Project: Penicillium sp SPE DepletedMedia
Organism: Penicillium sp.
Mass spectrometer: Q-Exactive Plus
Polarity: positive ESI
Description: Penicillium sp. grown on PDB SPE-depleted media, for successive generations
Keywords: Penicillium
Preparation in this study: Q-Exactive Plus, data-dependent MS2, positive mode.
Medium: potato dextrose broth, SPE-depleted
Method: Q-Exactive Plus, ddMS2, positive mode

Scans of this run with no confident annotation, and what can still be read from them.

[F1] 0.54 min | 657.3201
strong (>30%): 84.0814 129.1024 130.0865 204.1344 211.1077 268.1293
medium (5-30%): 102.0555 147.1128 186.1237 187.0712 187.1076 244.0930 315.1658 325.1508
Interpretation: Low-mass fragments fit 130.0865 C6H12NO2+, 129.1024 C6H13N2O+, 102.0555 C4H8NO2+, 84.0814 C5H10N+.

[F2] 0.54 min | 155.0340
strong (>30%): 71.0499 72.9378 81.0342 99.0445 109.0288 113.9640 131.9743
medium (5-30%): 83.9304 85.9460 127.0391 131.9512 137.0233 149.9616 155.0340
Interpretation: Low-mass fragments fit 127.0391 C6H7O3+, 109.0288 C6H5O2+, 99.0445 C5H7O2+, 81.0342 C5H5O+, 71.0499 C4H7O+.

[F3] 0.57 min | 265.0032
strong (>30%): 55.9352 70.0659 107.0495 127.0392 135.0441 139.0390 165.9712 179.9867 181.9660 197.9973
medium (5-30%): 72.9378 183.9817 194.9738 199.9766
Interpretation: Low-mass fragments fit 127.0392 C6H7O3+, 107.0495 C7H7O+.

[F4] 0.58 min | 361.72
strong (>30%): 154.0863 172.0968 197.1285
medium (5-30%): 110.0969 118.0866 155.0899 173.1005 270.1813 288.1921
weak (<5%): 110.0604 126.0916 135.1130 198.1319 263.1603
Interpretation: Low-mass fragments fit 118.0866 C5H12NO2+, 110.0969 C7H12N+.

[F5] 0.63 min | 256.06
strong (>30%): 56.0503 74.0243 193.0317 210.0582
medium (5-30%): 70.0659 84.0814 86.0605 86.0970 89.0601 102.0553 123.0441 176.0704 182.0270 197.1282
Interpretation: Low-mass fragments fit 123.0441 C7H7O2+, 102.0553 C4H8NO2+, 89.0601 C4H9O2+, 86.0970 C5H12N+, 86.0605 C4H8NO+, 84.0814 C5H10N+, 74.0243 C2H4NO2+, 70.0659 C4H8N+.

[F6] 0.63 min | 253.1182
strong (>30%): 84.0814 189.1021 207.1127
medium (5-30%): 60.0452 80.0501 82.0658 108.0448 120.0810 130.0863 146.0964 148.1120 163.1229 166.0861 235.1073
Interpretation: Low-mass fragments fit 130.0863 C6H12NO2+, 120.0810 C8H10N+, 108.0448 C6H6NO+, 84.0814 C5H10N+, 82.0658 C5H8N+, 80.0501 C5H6N+.

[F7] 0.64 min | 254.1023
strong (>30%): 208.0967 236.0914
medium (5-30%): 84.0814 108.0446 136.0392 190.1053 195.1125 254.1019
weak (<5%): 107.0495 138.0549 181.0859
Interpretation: Low-mass fragments fit 108.0446 C6H6NO+, 84.0814 C5H10N+.

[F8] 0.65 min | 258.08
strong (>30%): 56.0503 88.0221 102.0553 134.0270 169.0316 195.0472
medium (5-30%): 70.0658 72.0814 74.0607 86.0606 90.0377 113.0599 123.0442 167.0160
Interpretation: Low-mass fragments fit 123.0442 C7H7O2+, 113.0599 C6H9O2+, 102.0553 C4H8NO2+, 86.0606 C4H8NO+, 74.0607 C3H8NO+, 72.0814 C4H10N+, 70.0658 C4H8N+.

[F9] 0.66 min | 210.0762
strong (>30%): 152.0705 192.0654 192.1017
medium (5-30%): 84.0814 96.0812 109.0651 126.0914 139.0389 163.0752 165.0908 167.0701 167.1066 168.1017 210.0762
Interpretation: Low-mass fragments fit 109.0651 C7H9O+, 96.0812 C6H10N+, 84.0814 C5H10N+.

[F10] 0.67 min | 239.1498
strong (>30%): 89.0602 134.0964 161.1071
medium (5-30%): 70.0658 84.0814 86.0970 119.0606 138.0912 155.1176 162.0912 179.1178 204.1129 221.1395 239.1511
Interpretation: Low-mass fragments fit 119.0606 C7H7N2+, 89.0602 C4H9O2+, 86.0970 C5H12N+, 84.0814 C5H10N+, 70.0658 C4H8N+.

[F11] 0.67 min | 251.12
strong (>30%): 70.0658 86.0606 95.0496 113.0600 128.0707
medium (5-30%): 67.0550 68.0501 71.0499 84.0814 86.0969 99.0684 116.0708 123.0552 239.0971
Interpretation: Low-mass fragments fit 95.0496 C6H7O+, 86.0969 C5H12N+, 86.0606 C4H8NO+, 84.0814 C5H10N+, 71.0499 C4H7O+, 70.0658 C4H8N+, 68.0501 C4H6N+, 67.0550 C5H7+.

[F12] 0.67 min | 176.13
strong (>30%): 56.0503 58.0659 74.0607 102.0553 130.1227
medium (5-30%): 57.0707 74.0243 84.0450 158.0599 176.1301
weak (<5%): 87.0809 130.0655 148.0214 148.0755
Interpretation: Low-mass fragments fit 130.1227 C7H16NO+, 102.0553 C4H8NO2+, 74.0607 C3H8NO+, 74.0243 C2H4NO2+.

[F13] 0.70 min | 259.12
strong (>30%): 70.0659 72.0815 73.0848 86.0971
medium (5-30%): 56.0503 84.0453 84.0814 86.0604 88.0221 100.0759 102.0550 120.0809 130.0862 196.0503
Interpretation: Low-mass fragments fit 120.0809 C8H10N+, 102.0550 C4H8NO2+, 100.0759 C5H10NO+, 86.0971 C5H12N+, 86.0604 C4H8NO+, 84.0814 C5H10N+, 72.0815 C4H10N+, 70.0659 C4H8N+.

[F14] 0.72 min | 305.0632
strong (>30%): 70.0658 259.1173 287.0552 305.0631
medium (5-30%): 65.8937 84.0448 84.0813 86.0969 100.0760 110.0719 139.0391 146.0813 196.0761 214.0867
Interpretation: Low-mass fragments fit 146.0813 C6H12NO3+, 139.0391 C7H7O3+, 110.0719 C5H8N3+, 100.0760 C5H10NO+, 86.0969 C5H12N+, 84.0813 C5H10N+, 84.0448 C4H6NO+, 70.0658 C4H8N+.

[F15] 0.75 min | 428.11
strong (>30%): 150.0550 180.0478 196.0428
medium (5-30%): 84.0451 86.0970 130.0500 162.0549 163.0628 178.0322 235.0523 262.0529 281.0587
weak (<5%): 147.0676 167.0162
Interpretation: Low-mass fragments fit 130.0500 C5H8NO3+, 86.0970 C5H12N+, 84.0451 C4H6NO+.
